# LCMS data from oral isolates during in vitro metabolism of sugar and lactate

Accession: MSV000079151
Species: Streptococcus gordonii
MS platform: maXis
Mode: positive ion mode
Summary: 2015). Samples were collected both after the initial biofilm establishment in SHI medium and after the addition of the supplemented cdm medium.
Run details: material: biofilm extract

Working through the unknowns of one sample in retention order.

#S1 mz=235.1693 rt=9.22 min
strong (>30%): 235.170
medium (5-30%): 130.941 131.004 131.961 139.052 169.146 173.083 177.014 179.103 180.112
Best ion formula, uncertain: C15H23O2+. This scan alone may not settle the call.

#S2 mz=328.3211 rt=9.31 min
strong (>30%): 310.310 [C20H40NO+ loss of H2O] 328.320 [C20H42NO2+ precursor]
medium (5-30%): 311.316
weak (<5%): 217.152 242.994 277.213 282.304 309.172 312.319 313.210
Likely formula C20H41NO2 ([M+H]+, ion C20H42NO2+).

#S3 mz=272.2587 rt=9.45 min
strong (>30%): 255.232 [C16H31O2+ loss of NH3] 272.259 [C16H34NO2+ precursor]
medium (5-30%): 211.205 [C14H27O+ loss of C2H7NO] 254.247 [C16H32NO+ loss of H2O] 256.236
weak (<5%): 109.098 123.118 [C9H15+] 225.217 228.003 257.238
Tentatively Myristoyl Ethanolamide, CCCCCCCCCCCCCC(=O)NCCO or a related isomer (C16H33NO2, [M+H]+).
Possible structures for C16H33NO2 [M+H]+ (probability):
- Myristoyl Ethanolamide, CCCCCCCCCCCCCC(=O)NCCO 0.31
- N-(3-hydroxypropyl)tridecanamide, CCCCCCCCCCCCC(=O)NCCCO 0.03
- other 0.66

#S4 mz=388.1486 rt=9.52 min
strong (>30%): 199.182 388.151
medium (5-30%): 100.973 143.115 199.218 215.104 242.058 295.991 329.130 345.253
The ion is C18H27N3NaOS2+. Another ion of the same compound would help confirm this.

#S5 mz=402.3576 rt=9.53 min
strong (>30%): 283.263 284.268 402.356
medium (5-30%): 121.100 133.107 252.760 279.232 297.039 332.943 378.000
The ion is C23H48NO4+. This scan alone may not settle the call.

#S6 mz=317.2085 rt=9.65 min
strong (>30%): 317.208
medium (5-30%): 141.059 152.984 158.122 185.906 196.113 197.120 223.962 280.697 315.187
Best ion formula, uncertain: C18H30NaO3+. Another ion of the same compound would help confirm this.

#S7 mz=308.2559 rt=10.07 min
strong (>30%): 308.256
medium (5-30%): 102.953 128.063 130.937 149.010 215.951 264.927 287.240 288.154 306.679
Best ion formula, uncertain: C17H35NNaO2+. Another ion of the same compound would help confirm this.

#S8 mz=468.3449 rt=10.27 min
strong (>30%): 425.301 [C21H46O6P+ loss of C2H5N] 450.332 [C23H49NO5P+ loss of H2O] 468.343 [C23H51NO6P+ precursor]
medium (5-30%): 98.984 [H4O4P+] 327.326 [C21H43O2+] 351.250 407.289 [C21H44O5P+ loss of C2H7NO] 426.305 451.335 465.305
Probably LPE O-18:0, C23H50NO6P, as [M+H]+. This scan alone may not settle the call.

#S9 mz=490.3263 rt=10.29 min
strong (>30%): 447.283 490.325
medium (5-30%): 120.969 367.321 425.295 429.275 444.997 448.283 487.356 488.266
The ion is C23H50NNaO6P+. This scan alone may not settle the call.

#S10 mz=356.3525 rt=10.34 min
strong (>30%): 338.341 [C22H44NO+ loss of H2O] 356.350 [C22H46NO2+ precursor]
medium (5-30%): 100.091 163.149 [C12H19+] 264.985 277.979 310.313 [C20H40NO+ loss of C2H6O] 338.397 339.348 343.196
Best ion formula, uncertain: C22H46NO2+.

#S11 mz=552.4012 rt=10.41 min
strong (>30%): 184.074 552.400 [C28H59NO7P+ precursor]
medium (5-30%): 104.108 [C5H14NO+] 124.998 [C2H6O4P+] 166.060 185.077 369.340 534.391 [C28H57NO6P+ loss of H2O]
weak (<5%): 370.338 507.262
A weak lead: LPC 20:0, C28H58NO7P, [M+H]+.

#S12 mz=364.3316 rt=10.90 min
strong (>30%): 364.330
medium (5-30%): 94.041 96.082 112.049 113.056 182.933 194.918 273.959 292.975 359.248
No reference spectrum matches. Formula: undetermined. Fragments with one fitting formula: 96.082 C6H10N+.

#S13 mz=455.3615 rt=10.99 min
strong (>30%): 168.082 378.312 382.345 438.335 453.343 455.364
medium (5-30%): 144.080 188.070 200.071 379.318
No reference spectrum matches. Tentative formulas, best first: C24H47N4O4+ 0.72. Assuming C24H47N4O4+: assigned ions: 438.335 C24H44N3O4+, 382.345 C22H44N3O2+, 378.312 C22H40N3O2+, 200.071 C12H10NO2+, 188.070 C11H10NO2+, 168.082 C12H10N+, 144.080 C10H10N+. Neutral losses: NH3 to 438.335.

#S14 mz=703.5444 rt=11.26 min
strong (>30%): 184.073 [C5H15NO4P+] 703.536 [C38H76N2O7P+ precursor]
medium (5-30%): 125.001 [C2H6O4P+] 184.097 [C9H14NO3+] 185.077 380.076 492.940 561.495 610.912 659.348
Likely formula C38H75N2O7P ([M+H]+, ion C38H76N2O7P+). This scan alone may not settle the call.

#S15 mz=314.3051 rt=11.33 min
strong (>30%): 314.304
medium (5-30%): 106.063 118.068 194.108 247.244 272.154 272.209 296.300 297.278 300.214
Best ion formula, uncertain: C19H40NO2+.

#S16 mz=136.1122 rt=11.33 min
strong (>30%): 121.089 136.111 [C9H14N+ precursor]
medium (5-30%): 106.063 115.965 118.064 120.081 [C8H10N+ loss of CH4] 122.094 134.099
The ion is C9H14N+. Class: Pyridines and derivatives. This scan alone may not settle the call.

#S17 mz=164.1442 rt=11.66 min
strong (>30%): 135.105 164.144 [C11H18N+ precursor]
medium (5-30%): 115.960 120.085 121.089 134.100 147.081 148.113 [C10H14N+ loss of CH4] 149.119 162.108
Likely formula C11H17N ([M+H]+, ion C11H18N+). This scan alone may not settle the call.

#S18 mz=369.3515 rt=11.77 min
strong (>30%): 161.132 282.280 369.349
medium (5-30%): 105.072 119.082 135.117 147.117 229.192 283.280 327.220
Best ion formula, uncertain: C27H45+. This scan alone may not settle the call.

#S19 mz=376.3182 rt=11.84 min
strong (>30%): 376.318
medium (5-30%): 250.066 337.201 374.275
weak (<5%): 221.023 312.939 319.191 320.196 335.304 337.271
Best ion formula, uncertain: C24H42NO2+. This scan alone may not settle the call.

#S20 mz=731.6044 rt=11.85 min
strong (>30%): 184.072 [C5H15NO4P+] 376.319 [C24H42NO2+]
medium (5-30%): 125.000 [C2H6O4P+] 226.956 287.233 377.321 571.637 591.562 713.578 731.608 [C41H84N2O6P+ precursor]
Best ion formula, uncertain: C41H84N2O6P+. Class: Sphingolipids.

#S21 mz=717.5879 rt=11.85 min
strong (>30%): 184.074 717.591 [C40H82N2O6P+ precursor]
medium (5-30%): 185.074 303.006 376.319 [C24H42NO2+] 386.318 435.260 [C20H40N2O6P+] 446.215 575.541 576.555
Probably SM 35:1;O2, C40H81N2O6P, as [M+H]+.

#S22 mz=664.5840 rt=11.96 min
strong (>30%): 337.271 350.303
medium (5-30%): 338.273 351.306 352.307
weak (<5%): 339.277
A weak lead: Cer 39:0;O4, C39H79NO5, [M+Na]+.

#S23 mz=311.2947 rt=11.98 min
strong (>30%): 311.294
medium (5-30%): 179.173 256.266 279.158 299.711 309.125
Best ion formula, uncertain: C20H39O2+. This scan alone may not settle the call.

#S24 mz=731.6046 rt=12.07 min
strong (>30%): 184.073 731.603 [C41H84N2O6P+ precursor]
medium (5-30%): 185.072 243.205 [C13H27N2O2+] 332.961 337.263 402.290 403.328 419.300 [C21H44N2O4P+] 729.588
Best ion formula, uncertain: C41H84N2O6P+.

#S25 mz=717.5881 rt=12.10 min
strong (>30%): 184.073
medium (5-30%): 119.089 124.998 185.075 350.267 [C21H36NO3+] 392.348 577.527 650.929 674.412 717.587 [C40H82N2O6P+ precursor]
Probably SM 35:1;O2, C40H81N2O6P, as [M+H]+.

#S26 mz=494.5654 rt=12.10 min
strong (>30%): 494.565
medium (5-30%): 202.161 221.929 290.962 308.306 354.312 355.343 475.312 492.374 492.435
Best ion formula, uncertain: C34H72N+. This scan alone may not settle the call. Much of the strong signal is not assigned to this ion.

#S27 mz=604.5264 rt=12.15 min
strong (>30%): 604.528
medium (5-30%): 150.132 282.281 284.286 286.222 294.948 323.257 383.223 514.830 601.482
Best ion formula, uncertain: C36H71NNaO4+. Another ion of the same compound would help confirm this.

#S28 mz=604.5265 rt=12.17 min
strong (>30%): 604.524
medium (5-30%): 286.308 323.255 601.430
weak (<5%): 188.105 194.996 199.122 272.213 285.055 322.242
Best ion formula, uncertain: C36H71NNaO4+. Another ion of the same compound would help confirm this.

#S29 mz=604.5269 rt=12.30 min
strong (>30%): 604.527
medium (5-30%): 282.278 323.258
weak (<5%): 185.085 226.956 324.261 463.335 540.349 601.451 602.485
The ion is C36H71NNaO4+. Another ion of the same compound would help confirm this.

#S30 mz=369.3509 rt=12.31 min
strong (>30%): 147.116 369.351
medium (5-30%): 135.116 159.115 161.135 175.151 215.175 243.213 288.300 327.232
The ion is C27H45+. This scan alone may not settle the call.
